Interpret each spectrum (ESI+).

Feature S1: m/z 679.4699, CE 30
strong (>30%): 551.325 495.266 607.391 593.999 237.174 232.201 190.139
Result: Tentative composition C41H68KO5+. Another ion of the same compound would help confirm this. Some main peaks are unassigned, so the spectrum may be mixed. RT = 14.5 min

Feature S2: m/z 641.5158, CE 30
strong (>30%): 113.059 [C6H9O2+] 173.081 [C8H13O4+]
medium (5-30%): 285.221 [C20H29O+] 339.289 [C21H39O3+] 83.049 [C5H7O+] 267.211 [C20H27+] 85.065 [C5H9O+] 95.049 [C6H7O+] 201.164 [C15H21+] 95.085 [C7H11+] 97.101 [C7H13+] 187.148 [C14H19+] 83.085 [C6H11+] 359.259 81.070 [C6H9+] 173.132 [C13H17+] 109.101 [C8H13+]
weak (<5%): 111.116 [C8H15+]
Result: Tentative composition C41H69O5+. The spectrum may be mixed. RT = 14.4 min

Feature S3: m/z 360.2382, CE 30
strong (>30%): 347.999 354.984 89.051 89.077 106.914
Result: Tentative composition C18H34NO6+. Another ion of the same compound would help confirm this. Some main peaks are unassigned, so the spectrum may be mixed. The spectrum may be mixed. RT = 14.5 min

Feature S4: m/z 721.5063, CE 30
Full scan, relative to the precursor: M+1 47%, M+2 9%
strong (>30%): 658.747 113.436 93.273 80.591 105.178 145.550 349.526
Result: Tentative composition C44H70N2O4P+. Another ion of the same compound would help confirm this. Some main peaks are unassigned, so the spectrum may be mixed. RT = 14.5 min

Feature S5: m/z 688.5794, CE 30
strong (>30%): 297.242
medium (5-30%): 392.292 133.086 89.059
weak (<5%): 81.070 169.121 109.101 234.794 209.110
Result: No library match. Formula: undetermined. Small ions: 133.086 C6H13O3+, 89.059 C4H9O2+. The spectrum may be mixed. RT = 14.5 min

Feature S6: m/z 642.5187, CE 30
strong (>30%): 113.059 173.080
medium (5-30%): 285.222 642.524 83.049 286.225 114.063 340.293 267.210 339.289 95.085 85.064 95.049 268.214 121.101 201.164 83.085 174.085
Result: Tentative composition C41H69O5+. The spectrum may be mixed. RT = 14.5 min

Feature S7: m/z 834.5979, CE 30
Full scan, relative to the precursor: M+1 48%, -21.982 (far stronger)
strong (>30%): 146.982 [C2H5NaO4P+] 651.532 775.523 [C43H77NaO8P+] 184.073
medium (5-30%): 629.549 [C41H73O4+] 834.598 [precursor] 652.539 491.251 [C25H41NaO6P+]
weak (<5%): 95.086 [C7H11+] 651.396 232.075 151.138 393.182
Result: Tentative composition C46H86NNaO8P+. Likely class: Glycerophospholipids. RT = 14.5 min

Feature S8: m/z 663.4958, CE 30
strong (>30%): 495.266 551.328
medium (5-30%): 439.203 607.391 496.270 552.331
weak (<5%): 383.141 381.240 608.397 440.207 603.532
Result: Tentative composition C41H68NaO5+. Another ion of the same compound would help confirm this. Some main peaks are unassigned, so the spectrum may be mixed. The spectrum may be mixed. RT = 14.4 min

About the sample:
Source: Caenorhabditis elegans
Mass spectrometer: Thermo Orbitrap ID-X Tribrid
Time: day 1 adult
Medium: NGM plates with OP50, 51 mM NaCl
Genotype: wild type
Material: whole worms (day 1 adults)
Method: positive mode lipidomics, C18
Sample metadata: sample source: C.Elegans tissue
Study: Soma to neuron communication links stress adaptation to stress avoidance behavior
